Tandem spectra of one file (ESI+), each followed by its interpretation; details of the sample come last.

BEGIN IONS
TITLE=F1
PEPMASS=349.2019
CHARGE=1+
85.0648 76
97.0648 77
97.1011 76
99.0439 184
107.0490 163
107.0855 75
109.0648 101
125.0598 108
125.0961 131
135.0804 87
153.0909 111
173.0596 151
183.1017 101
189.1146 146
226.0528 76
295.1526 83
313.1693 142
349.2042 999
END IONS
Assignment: Ranked ion formulas (unconfirmed): C20H29O5+ (score 0.13, explains 80%). Low-mass fragments fit 107.0855 C8H11+, 97.1011 C7H13+. Observed at 3.2 min.

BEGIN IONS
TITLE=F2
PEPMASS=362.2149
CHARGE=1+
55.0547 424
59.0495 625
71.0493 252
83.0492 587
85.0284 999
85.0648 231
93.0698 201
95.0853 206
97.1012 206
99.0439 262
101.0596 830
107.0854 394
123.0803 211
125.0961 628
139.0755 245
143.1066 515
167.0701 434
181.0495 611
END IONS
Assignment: Ranked ion formulas (unconfirmed): C17H32NO7+ (score 0.33, explains 100%). Low-mass fragments fit 107.0854 C8H11+, 97.1012 C7H13+, 95.0853 C7H11+, 93.0698 C7H9+, 85.0284 C4H5O2+, 59.0495 C3H7O+, 55.0547 C4H7+. Observed at 3.3 min.

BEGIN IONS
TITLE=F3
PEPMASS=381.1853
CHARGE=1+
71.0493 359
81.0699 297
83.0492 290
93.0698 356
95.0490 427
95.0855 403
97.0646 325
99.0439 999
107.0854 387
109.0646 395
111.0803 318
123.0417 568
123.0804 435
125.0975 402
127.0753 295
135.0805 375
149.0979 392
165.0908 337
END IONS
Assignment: Low-mass fragments fit 107.0854 C8H11+, 95.0855 C7H11+, 93.0698 C7H9+, 81.0699 C6H9+. Observed at 3.3 min.

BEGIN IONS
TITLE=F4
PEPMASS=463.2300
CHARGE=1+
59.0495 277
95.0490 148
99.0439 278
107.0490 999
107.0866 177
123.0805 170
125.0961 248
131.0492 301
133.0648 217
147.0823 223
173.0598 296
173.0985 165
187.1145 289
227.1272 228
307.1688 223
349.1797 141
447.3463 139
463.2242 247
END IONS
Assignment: [M+H]+ of C25H34O8; a weak lead is OCC1OC(OC(CCCCc2ccc(O)cc2)CCc2ccc(O)cc2)C(O)C(O)C1O or something close to it. A better scan would help confirm this. Observed at 3.2 min.
Peak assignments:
  59.0495: C3H7O+
  95.0490: C6H7O+
  99.0439: C5H7O2+
  107.0490: C7H7O+
  107.0866: C8H11+
  131.0492: C9H7O+
  133.0648: C9H9O+
  173.0598: C11H9O2+
  227.1272: C12H19O4+
  349.1797: C23H25O3+

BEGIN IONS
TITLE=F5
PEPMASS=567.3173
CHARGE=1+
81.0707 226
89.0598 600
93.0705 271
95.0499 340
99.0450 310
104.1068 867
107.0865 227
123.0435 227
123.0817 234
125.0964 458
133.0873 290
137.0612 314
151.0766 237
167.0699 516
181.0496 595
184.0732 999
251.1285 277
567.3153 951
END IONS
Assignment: Low-mass fragments fit 107.0865 C8H11+, 104.1068 C5H14NO+, 99.0450 C5H7O2+, 95.0499 C6H7O+, 93.0705 C7H9+, 89.0598 C4H9O2+, 81.0707 C6H9+. Commonly read as 104.1068 (choline), 89.0598 (polyethylene glycol unit), though other structures fit. Observed at 3.3 min.

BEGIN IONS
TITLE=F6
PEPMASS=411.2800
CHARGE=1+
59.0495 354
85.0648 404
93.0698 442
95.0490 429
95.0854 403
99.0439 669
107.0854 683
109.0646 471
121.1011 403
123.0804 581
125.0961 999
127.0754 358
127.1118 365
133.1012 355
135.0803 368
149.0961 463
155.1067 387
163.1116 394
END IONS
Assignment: Low-mass fragments fit 107.0854 C8H11+, 95.0854 C7H11+, 93.0698 C7H9+, 59.0495 C3H7O+. Observed at 3.3 min.

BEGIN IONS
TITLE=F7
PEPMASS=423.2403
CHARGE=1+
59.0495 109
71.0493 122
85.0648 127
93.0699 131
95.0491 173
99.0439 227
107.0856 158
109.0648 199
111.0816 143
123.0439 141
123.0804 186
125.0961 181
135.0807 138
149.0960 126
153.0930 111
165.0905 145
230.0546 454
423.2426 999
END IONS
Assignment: Best ion formula, uncertain: C19H36NO9+. What was isolated is the M+1 isotope of that ion. Observed at 3.2 min.

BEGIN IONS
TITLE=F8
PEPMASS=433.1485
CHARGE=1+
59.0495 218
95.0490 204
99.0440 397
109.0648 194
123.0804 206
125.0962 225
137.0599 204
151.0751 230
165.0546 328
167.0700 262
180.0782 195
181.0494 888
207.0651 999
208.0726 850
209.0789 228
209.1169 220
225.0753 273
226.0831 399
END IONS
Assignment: C22H25O9+; most likely C22H24O9 as [M+H]+. No structure assigned. Observed at 3.2 min.
Candidates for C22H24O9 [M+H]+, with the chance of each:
  COc1cc(C(C)=O)ccc1OC(CO)C(=O)c1cc(OC)c(OC(C)=O)c(OC)c1 0.12
  COc1cc(C(=O)C(CO)Oc2c(OC)cc(C=CC=O)cc2OC)cc(OC)c1O (in silico) 0.11
  something else 0.77
Peak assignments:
  59.0495: C3H7O+
  95.0490: C6H7O+
  99.0440: C5H7O2+
  109.0648: C7H9O+
  137.0599: C8H9O2+
  151.0751: C9H11O2+
  165.0546: C9H9O3+
  167.0700: C9H11O3+
  180.0782: C10H12O3+•
  181.0494: C9H9O4+
  207.0651: C11H11O4+
  208.0726: C11H12O4+•
  209.1169: C12H17O3+
  225.0753: C11H13O5+
  226.0831: C11H14O5+•

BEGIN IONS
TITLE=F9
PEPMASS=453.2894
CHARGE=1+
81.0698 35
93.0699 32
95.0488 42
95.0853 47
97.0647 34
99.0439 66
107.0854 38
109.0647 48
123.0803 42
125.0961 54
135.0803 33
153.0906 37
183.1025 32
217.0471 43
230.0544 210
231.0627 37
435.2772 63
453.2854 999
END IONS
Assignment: Ranked ion formulas (unconfirmed): C23H41N4O3S+ (score 0.29, explains 100%). Mass differences fit H2O to 435.2772. Low-mass fragments fit 107.0854 C8H11+, 95.0853 C7H11+, 93.0699 C7H9+, 81.0698 C6H9+. Observed at 3.2 min.

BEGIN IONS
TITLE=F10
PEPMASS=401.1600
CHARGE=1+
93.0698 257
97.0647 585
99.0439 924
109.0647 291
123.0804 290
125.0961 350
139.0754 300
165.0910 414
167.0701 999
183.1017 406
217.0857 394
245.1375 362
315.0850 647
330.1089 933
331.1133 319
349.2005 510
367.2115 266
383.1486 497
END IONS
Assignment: Best ion formula, uncertain: C22H25O7+. Observed at 3.2 min.
Peak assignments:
  93.0698: C7H9+
  97.0647: C6H9O+
  99.0439: C5H7O2+
  109.0647: C7H9O+
  139.0754: C8H11O2+
  165.0910: C10H13O2+
  167.0701: C9H11O3+
  183.1017: C10H15O3+
  217.0857: C13H13O3+
  315.0850: C17H15O6+ (loss of C5H10O)
  330.1089: C18H18O6+•
  383.1486: C22H23O6+ (loss of H2O)

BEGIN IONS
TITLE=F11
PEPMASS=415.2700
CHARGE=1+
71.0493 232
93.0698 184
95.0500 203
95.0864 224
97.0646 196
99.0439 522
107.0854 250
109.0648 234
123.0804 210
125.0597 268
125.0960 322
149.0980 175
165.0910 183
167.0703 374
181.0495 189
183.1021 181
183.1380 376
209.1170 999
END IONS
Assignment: Ranked ion formulas (unconfirmed): C22H39O7+ (score 0.47, explains 96%). Low-mass fragments fit 107.0854 C8H11+, 95.0864 C7H11+, 95.0500 C6H7O+, 93.0698 C7H9+. Observed at 3.3 min.

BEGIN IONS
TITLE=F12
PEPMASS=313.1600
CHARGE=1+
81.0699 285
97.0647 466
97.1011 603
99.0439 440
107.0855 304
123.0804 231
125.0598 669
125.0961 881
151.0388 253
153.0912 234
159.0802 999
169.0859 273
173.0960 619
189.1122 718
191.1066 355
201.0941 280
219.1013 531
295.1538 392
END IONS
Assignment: Low-mass fragments fit 107.0855 C8H11+, 97.1011 C7H13+, 81.0699 C6H9+. Observed at 3.2 min.

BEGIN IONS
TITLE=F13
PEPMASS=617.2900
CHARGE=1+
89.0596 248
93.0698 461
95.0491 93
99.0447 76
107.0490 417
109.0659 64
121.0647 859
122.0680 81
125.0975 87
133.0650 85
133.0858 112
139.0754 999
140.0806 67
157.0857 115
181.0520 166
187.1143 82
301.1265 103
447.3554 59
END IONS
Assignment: Best ion formula, uncertain: C33H45O11+. Observed at 3.3 min.
Peak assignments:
  89.0596: C4H9O2+
  93.0698: C7H9+
  95.0491: C6H7O+
  99.0447: C5H7O2+
  107.0490: C7H7O+
  109.0659: C7H9O+
  121.0647: C8H9O+
  133.0650: C9H9O+
  139.0754: C8H11O2+
  157.0857: C8H13O3+
  301.1265: C14H21O7+

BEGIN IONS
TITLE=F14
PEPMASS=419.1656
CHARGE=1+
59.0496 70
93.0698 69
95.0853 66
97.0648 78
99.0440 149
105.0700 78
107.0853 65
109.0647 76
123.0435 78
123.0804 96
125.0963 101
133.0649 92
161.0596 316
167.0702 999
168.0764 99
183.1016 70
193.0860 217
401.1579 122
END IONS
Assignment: Ranked ion formulas (unconfirmed): C17H27N2O10+ (score 0.75, explains 95%); C20H28NaO8+ (score 0.08, explains 100%). The first would be C17H26N2O10 as [M+H]+. Assuming C17H27N2O10+: fragment formulas: 401.1579 C17H25N2O9+, 193.0860 C11H13O3+, 183.1016 C10H15O3+, 167.0702 C9H11O3+, 161.0596 C10H9O2+, 133.0649 C9H9O+, 123.0435 C7H7O2+, 109.0647 C7H9O+, 107.0853 C8H11+, 105.0700 C8H9+, 99.0440 C5H7O2+, 97.0648 C6H9O+, 95.0853 C7H11+, 93.0698 C7H9+, 59.0496 C3H7O+. Observed at 3.3 min.

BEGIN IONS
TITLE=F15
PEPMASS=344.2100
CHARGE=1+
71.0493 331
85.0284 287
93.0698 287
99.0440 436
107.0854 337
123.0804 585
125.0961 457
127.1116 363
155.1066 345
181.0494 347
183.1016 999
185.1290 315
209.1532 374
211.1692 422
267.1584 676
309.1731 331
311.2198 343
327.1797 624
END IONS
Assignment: Mass differences fit H2O + NH3 to 309.1731. Low-mass fragments fit 107.0854 C8H11+, 93.0698 C7H9+, 85.0284 C4H5O2+. Observed at 3.3 min.

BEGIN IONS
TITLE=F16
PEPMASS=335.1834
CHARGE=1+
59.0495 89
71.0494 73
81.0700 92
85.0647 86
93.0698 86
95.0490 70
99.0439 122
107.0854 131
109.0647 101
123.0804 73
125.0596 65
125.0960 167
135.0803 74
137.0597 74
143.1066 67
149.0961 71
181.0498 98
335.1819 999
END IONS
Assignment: C17H28NaO5+; most likely C17H28O5 as [M+Na]+. No structure assigned. A better scan would help confirm this. Observed at 3.2 min.
Peak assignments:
  59.0495: C3H7O+
  71.0494: C4H7O+
  81.0700: C6H9+
  85.0647: C5H9O+
  93.0698: C7H9+
  95.0490: C6H7O+
  99.0439: C5H7O2+
  107.0854: C8H11+
  109.0647: C7H9O+
  125.0596: C7H9O2+
  137.0597: C8H9O2+
  143.1066: C8H15O2+
  181.0498: C9H9O4+
  335.1819: C17H28NaO5+ precursor

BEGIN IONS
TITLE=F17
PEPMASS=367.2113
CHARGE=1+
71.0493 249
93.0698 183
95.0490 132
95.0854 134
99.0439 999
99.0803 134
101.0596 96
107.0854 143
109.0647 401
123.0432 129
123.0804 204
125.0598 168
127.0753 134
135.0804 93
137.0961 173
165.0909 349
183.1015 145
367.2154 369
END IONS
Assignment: Best ion formula, uncertain: C20H31O6+. Observed at 3.3 min.
Peak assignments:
  71.0493: C4H7O+
  93.0698: C7H9+
  95.0490: C6H7O+
  95.0854: C7H11+
  99.0439: C5H7O2+
  99.0803: C6H11O+
  101.0596: C5H9O2+
  107.0854: C8H11+
  109.0647: C7H9O+
  123.0432: C7H7O2+
  125.0598: C7H9O2+
  127.0753: C7H11O2+
  137.0961: C9H13O+
  165.0909: C10H13O2+
  183.1015: C10H15O3+
  367.2154: C20H31O6+ precursor

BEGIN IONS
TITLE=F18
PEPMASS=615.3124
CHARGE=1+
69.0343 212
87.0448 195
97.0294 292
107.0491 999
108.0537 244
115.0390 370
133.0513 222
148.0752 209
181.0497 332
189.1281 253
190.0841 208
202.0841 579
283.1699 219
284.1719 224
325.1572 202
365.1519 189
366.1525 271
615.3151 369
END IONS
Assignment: Tentatively Urobilinogen, CCC1=C(C)C(Cc2[nH]c(Cc3[nH]c(CC4NC(=O)C(C)=C4CC)c(C)c3CCC(=O)O)c(CCC(=O)O)c2C)NC1=O (C33H44N4O6, [M+Na]+). A better scan would help confirm this. Observed at 3.2 min.
Candidates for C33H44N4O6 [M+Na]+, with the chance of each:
  Urobilinogen, CCC1=C(C)C(Cc2[nH]c(Cc3[nH]c(CC4NC(=O)C(C)=C4CC)c(C)c3CCC(=O)O)c(CCC(=O)O)c2C)NC1=O 0.52
  CCC1=C(C)C(Cc2[nH]c(Cc3[nH]c(CC4NC(=O)C(CC)=C4C)c(C)c3CCC(=O)O)c(CCC(=O)O)c2C)NC1=O 0.03
  something else 0.45
Peak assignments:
  69.0343: C4H5O+
  87.0448: C4H7O2+
  97.0294: C5H5O2+
  107.0491: C7H7O+
  115.0390: C5H7O3+
  133.0513: C6H5N4+
  148.0752: C9H10NO+
  189.1281: C13H17O+
  190.0841: C9H13NNaO2+
  202.0841: C10H13NNaO2+
  283.1699: C19H23O2+
  284.1719: C15H23N3NaO+
  615.3151: C33H44N4NaO6+ precursor

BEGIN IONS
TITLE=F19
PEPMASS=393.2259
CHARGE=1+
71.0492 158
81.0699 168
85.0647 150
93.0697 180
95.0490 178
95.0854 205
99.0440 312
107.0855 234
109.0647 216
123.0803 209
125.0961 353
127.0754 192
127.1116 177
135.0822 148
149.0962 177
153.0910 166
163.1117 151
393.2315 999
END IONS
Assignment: Ranked ion formulas (unconfirmed): C22H33O6+ (score 0.50, explains 96%). Low-mass fragments fit 107.0855 C8H11+, 95.0854 C7H11+, 93.0697 C7H9+, 81.0699 C6H9+. Observed at 3.3 min.

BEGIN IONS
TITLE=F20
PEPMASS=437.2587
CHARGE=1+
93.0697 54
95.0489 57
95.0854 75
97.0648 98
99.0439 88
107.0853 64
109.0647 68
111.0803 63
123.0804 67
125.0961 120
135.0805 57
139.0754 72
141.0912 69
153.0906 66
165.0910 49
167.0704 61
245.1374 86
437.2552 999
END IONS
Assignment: Ranked ion formulas (unconfirmed): C18H37N4O8+ (score 0.19, explains 100%). Low-mass fragments fit 107.0853 C8H11+, 95.0854 C7H11+, 93.0697 C7H9+. Observed at 3.2 min.

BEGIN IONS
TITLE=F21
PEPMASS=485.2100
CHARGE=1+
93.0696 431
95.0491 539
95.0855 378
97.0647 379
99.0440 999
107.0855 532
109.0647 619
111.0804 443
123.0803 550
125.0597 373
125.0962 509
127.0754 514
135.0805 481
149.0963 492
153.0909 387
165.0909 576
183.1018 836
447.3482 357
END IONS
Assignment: Low-mass fragments fit 107.0855 C8H11+, 95.0855 C7H11+, 93.0696 C7H9+. Observed at 3.3 min.

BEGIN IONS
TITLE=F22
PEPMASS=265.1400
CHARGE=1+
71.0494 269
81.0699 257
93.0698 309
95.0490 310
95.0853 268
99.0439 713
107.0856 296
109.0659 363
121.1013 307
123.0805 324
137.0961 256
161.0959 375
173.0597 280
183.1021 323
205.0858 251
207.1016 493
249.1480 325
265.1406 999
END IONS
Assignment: Best ion formula, uncertain: C13H22NaO4+. Another ion of the same compound would help confirm this. Observed at 3.3 min.
Peak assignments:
  71.0494: C4H7O+
  81.0699: C6H9+
  93.0698: C7H9+
  95.0490: C6H7O+
  95.0853: C7H11+
  99.0439: C5H7O2+
  107.0856: C8H11+
  109.0659: C7H9O+
  137.0961: C9H13O+
  161.0959: C11H13O+
  183.1021: C10H15O3+ (loss of C3H7NaO)
  265.1406: C13H22NaO4+ precursor

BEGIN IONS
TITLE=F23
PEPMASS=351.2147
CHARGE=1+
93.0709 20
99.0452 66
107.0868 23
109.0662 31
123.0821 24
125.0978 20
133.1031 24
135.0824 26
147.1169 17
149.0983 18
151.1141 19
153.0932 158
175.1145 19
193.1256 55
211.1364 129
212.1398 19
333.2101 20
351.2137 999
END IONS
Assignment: Ion formula C20H31O5+; adduct and structure open. A better scan would help confirm this. Observed at 3.3 min.

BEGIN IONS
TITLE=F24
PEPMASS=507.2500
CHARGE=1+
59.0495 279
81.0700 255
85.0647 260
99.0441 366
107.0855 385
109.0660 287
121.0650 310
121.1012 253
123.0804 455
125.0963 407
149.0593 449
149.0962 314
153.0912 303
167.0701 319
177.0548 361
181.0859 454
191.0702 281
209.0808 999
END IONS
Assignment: Low-mass fragments fit 107.0855 C8H11+, 81.0700 C6H9+, 59.0495 C3H7O+. Observed at 3.3 min.

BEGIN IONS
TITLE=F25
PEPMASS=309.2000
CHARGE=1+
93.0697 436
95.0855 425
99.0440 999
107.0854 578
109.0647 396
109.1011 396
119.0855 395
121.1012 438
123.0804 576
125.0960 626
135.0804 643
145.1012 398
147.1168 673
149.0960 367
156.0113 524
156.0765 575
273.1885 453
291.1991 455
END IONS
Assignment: Low-mass fragments fit 147.1168 C11H15+, 145.1012 C11H13+, 119.0855 C9H11+, 109.1011 C8H13+, 107.0854 C8H11+, 95.0855 C7H11+, 93.0697 C7H9+. Observed at 3.1 min.

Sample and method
Organism or sample type: Homo sapiens
Acquired on: Q Exactive
Preparation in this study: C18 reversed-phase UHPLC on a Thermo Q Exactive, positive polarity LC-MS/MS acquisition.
Method: C18 RP-UHPLC, positive mode, Q Exactive
Material: feces
Title: ONR HumanStudy
Tags: Sleep
